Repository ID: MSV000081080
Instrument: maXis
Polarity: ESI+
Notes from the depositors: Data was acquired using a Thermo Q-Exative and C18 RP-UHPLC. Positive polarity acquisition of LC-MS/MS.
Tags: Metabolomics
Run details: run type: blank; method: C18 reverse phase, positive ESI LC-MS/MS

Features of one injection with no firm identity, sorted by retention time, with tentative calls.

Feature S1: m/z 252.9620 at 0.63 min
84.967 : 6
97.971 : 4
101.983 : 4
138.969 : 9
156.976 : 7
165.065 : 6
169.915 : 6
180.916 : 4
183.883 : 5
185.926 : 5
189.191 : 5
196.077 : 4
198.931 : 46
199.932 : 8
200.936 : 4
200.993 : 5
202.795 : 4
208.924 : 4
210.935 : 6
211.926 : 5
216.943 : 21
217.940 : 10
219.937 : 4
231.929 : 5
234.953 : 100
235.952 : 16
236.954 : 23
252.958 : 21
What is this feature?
Reads as inorganic or metal-containing ion. Confidence 0.80.

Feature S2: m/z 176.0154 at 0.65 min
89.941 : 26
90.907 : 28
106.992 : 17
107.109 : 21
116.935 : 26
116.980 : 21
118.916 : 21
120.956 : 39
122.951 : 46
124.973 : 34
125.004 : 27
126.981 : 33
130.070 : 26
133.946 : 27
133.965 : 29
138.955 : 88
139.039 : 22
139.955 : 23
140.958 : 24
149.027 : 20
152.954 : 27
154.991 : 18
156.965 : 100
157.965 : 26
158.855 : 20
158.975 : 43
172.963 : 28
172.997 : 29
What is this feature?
Reads as inorganic or metal-containing ion. Confidence 0.65.

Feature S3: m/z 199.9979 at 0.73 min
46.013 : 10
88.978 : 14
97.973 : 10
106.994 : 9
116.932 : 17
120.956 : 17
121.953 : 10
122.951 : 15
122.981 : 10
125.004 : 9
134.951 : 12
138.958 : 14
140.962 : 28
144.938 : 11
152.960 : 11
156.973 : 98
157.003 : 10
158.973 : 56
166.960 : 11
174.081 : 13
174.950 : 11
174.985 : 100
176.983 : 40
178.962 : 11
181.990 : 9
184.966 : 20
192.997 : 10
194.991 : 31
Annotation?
Reads as inorganic or metal-containing ion. Confidence 0.65.

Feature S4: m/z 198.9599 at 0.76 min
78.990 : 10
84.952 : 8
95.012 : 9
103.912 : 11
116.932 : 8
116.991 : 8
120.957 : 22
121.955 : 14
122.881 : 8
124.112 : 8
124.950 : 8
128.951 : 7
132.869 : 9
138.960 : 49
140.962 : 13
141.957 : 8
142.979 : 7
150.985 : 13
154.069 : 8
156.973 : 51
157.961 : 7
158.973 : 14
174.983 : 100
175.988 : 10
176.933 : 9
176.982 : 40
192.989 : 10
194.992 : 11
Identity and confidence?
Reads as inorganic or metal-containing ion. Confidence 0.65.

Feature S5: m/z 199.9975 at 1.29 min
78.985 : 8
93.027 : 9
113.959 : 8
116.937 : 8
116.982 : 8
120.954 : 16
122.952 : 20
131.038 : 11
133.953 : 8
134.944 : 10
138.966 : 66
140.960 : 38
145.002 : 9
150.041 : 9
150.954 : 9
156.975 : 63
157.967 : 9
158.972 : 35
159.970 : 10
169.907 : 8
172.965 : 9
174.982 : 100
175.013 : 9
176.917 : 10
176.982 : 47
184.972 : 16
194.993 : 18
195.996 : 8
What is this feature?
Reads as inorganic or metal-containing ion. Confidence 0.65.

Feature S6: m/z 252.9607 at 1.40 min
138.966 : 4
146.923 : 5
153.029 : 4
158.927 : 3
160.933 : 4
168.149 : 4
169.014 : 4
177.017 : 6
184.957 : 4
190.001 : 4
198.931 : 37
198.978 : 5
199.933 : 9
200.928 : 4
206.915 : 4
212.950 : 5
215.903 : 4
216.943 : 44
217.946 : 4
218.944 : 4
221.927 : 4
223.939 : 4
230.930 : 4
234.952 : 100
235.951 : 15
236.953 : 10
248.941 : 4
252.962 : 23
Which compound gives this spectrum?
Reads as inorganic or metal-containing ion. Confidence 0.80.

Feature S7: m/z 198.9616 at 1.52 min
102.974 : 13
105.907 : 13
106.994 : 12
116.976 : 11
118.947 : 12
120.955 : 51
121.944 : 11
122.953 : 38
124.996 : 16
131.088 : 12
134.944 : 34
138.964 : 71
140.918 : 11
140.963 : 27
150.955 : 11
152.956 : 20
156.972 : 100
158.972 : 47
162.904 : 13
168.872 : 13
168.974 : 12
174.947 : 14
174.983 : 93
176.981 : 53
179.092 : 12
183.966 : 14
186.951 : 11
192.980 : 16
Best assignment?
Reads as inorganic or metal-containing ion. Confidence 0.65.

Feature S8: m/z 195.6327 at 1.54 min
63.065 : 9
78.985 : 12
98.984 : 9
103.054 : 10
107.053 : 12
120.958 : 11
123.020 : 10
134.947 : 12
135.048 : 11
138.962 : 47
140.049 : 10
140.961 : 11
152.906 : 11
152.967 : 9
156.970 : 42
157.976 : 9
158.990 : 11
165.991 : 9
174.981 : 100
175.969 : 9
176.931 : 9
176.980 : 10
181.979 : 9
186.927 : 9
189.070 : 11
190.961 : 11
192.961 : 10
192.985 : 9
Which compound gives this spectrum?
Reads as inorganic or metal-containing ion. Confidence 0.65.

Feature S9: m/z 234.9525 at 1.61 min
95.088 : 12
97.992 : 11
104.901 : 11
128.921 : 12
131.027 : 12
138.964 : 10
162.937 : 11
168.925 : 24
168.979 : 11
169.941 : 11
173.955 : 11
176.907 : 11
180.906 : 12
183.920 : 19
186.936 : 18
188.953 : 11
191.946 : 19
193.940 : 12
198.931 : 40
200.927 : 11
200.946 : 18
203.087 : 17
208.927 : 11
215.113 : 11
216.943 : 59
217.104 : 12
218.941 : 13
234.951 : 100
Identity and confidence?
Reads as inorganic or metal-containing ion. Confidence 0.65.

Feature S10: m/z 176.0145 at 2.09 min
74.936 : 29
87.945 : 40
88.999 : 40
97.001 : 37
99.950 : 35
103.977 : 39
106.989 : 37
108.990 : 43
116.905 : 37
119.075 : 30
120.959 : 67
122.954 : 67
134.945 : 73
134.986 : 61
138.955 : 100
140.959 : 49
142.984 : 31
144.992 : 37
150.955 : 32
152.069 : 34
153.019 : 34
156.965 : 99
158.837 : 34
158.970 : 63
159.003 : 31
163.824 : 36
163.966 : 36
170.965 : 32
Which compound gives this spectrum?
Reads as inorganic or metal-containing ion. Confidence 0.65.

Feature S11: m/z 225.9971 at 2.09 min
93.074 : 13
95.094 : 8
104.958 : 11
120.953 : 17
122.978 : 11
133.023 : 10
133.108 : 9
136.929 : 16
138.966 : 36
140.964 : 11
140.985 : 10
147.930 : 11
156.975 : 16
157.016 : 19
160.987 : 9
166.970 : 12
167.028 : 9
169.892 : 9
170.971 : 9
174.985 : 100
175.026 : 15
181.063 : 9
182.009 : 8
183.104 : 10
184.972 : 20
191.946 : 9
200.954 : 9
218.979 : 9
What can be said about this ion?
Reads as inorganic or metal-containing ion. Confidence 0.65.

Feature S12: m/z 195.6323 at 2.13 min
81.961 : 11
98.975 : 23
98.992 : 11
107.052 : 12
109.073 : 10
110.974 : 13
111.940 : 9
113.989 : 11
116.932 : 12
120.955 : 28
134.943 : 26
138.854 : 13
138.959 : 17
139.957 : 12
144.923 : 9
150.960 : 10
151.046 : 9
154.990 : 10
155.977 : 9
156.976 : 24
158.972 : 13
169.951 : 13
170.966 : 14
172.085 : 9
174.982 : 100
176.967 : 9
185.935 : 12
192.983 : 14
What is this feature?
Reads as inorganic or metal-containing ion. Confidence 0.65.

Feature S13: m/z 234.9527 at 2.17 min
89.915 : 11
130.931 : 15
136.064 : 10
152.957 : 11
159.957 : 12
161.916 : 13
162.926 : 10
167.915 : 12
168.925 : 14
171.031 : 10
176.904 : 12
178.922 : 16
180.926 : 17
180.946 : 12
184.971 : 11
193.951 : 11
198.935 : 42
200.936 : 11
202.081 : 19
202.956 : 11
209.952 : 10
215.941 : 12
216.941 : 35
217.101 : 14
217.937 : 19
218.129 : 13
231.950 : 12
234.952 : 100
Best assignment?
Reads as inorganic or metal-containing ion. Confidence 0.65.

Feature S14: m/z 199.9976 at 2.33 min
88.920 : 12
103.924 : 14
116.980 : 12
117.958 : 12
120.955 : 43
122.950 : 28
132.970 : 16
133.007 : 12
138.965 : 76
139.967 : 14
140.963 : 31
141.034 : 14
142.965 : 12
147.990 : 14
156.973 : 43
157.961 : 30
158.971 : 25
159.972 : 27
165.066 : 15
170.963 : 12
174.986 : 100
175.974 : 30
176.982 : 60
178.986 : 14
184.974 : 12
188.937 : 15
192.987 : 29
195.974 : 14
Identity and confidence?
Reads as inorganic or metal-containing ion. Confidence 0.65.

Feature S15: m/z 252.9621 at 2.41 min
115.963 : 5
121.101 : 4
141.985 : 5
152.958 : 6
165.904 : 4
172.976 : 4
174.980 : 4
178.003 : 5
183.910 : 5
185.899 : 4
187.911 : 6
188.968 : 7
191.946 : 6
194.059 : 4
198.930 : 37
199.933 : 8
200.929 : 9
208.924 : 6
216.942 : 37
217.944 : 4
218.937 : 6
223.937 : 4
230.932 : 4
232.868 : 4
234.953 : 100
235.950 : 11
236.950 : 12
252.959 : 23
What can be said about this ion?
Reads as inorganic or metal-containing ion. Confidence 0.80.
